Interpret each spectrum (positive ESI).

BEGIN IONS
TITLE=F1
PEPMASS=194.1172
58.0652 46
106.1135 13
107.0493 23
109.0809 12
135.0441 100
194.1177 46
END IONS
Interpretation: Tentatively (4-carboxyphenyl)methyl-trimethylazanium, C[N+](C)(C)Cc1ccc(C(=O)O)cc1 (C11H16NO2, [M]+). Retention time: 467 s. Collision energy 50.
Ranked candidates for C11H16NO2 [M]+: 0.57 (4-carboxyphenyl)methyl-trimethylazanium, C[N+](C)(C)Cc1ccc(C(=O)O)cc1 | 0.06 (3-carboxyphenyl)methyl-trimethylazanium, C[N+](C)(C)Cc1cccc(C(=O)O)c1 | 0.37 none of these

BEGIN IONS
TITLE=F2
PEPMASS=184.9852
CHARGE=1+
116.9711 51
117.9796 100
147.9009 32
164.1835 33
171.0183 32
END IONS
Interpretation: Likely inorganic or metal-containing ion. Retention time: 469 s. Collision energy 50.

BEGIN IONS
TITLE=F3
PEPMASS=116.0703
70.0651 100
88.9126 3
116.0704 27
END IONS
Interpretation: Ion C5H10NO2+, likely [M+H]+ of C5H9NO2; structure open. Class: Carboxylic acids and derivatives. This scan alone may not settle the call. Retention time: 466 s. Collision energy 50.
Ranked candidates for C5H9NO2 [M+H]+: 0.32 Proline, O=C(O)C1CCCN1 | 0.68 none of these

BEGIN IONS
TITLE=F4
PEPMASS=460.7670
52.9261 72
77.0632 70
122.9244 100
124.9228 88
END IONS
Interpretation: Likely inorganic or metal-containing ion. Retention time: 469 s. Collision energy 50.

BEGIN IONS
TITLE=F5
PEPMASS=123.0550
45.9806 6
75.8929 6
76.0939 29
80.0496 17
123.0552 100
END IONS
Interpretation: Tentative composition C6H7N2O+. The spectrum may be mixed. Retention time: 470 s. Collision energy 50.

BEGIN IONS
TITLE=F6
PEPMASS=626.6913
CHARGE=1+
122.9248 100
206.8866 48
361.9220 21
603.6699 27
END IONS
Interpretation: Likely inorganic or metal-containing ion. Retention time: 469 s. Collision energy 50.

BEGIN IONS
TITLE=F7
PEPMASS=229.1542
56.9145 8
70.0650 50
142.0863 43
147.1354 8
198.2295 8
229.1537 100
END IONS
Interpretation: Fragments: 142.0863 C7H12NO2+, 70.0650 C4H8N+. Ion C11H21N2O3+, likely [M+H]+ of C11H20N2O3; structure open. Class: Carboxylic acids and derivatives. Retention time: 468 s. Collision energy 50.

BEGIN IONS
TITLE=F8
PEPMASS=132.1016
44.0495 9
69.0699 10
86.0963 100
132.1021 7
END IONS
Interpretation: [M+H]+ of C6H13NO2; probably Leucine, CC(C)CC(N)C(=O)O or a near isomer. Class: Carboxylic acids and derivatives. Retention time: 467 s. Collision energy 50.
Ranked candidates for C6H13NO2 [M+H]+: 0.82 Leucine, CC(C)CC(N)C(=O)O | 0.18 none of these

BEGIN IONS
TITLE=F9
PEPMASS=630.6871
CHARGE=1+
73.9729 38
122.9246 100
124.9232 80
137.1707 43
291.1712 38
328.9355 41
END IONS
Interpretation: Likely inorganic or metal-containing ion. Retention time: 465 s. Collision energy 50.

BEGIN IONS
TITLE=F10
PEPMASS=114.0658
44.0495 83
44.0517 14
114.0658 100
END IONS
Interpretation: Tentative composition C4H8N3O+. Retention time: 464 s. Collision energy 50.

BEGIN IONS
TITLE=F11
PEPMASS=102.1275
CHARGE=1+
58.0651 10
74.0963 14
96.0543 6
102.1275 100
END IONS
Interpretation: Assigned ions: 74.0963 C4H12N+, 58.0651 C3H8N+. Ion C6H16N+, likely [M+H]+ of C6H15N; structure open. Class: Organonitrogen compounds. Retention time: 470 s. Collision energy 50.
Ranked candidates for C6H15N [M+H]+: 0.41 Triethylamine, CCN(CC)CC | 0.19 hexylamine, CCCCCCN | 0.03 1,3-Dimethylbutylamine, CC(C)CC(C)N | 0.37 none of these

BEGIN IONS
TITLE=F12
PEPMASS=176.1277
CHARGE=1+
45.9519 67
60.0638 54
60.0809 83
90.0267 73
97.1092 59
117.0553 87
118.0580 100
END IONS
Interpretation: Ion formula C8H18NO3+; adduct and structure open. Much of the strong signal is not assigned to this ion. Retention time: 462 s. Collision energy 50.

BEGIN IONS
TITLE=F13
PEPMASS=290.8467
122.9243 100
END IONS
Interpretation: Likely inorganic or metal-containing ion. Retention time: 467 s. Collision energy 50.

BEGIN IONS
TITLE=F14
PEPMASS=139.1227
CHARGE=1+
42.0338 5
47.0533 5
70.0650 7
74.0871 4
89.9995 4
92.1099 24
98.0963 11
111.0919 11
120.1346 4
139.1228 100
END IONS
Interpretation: Ion formula C8H15N2+; adduct and structure open. This scan alone may not settle the call. Retention time: 468 s. Collision energy 50.

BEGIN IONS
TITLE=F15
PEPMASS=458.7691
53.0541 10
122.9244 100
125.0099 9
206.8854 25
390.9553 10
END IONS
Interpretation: Likely inorganic or metal-containing ion. Retention time: 469 s. Collision energy 50.

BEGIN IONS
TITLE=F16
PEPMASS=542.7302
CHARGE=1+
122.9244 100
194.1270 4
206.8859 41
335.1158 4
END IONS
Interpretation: Likely inorganic or metal-containing ion. Retention time: 468 s. Collision energy 50.

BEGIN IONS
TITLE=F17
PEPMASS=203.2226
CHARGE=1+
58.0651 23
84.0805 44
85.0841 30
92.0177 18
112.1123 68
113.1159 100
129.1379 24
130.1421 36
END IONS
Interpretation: Ion formula C10H27N4+; adduct and structure open. Much of the strong signal is not assigned to this ion. Retention time: 467 s. Collision energy 50.

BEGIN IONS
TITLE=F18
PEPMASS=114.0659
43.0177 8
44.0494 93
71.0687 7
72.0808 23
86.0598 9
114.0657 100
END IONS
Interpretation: [M+H]+ of C4H7N3O, probably Creatinine, CN1CC(=O)NC1=N. Class: Carboxylic acids and derivatives. Retention time: 468 s. Collision energy 50.
Ranked candidates for C4H7N3O [M+H]+: 0.87 Creatinine, CN1CC(=O)NC1=N | 0.13 none of these

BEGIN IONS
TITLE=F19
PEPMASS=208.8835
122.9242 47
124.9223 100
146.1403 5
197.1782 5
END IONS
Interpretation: Likely inorganic or metal-containing ion. Retention time: 465 s. Collision energy 50.

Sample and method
Source: Homo sapiens (uninfected)
MS platform: Thermo Orbitrap Exploris 240
Health: uninfected
Time: 8 h
Material: red blood cells
Dose: 41 µM
Run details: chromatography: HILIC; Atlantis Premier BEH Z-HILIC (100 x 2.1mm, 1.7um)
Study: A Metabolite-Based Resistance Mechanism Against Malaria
